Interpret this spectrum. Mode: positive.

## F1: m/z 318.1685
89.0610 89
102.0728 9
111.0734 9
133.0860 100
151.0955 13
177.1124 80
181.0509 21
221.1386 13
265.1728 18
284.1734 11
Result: Tentative composition C16H25NNaO4+. This ion alone may not settle the call. RT 181 s.
Annotated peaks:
- 151.0955 C6H15O4+
- 181.0509 C9H9O4+

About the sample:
Sample origin: Homo sapiens
Mass spectrometer: maXis
Extract: ethanol-water 1:1
Clinical group: healthy
Method: C18 reverse phase, ESI positive, maXis
Material: facial skin swab
Study: Shiseido skin samples
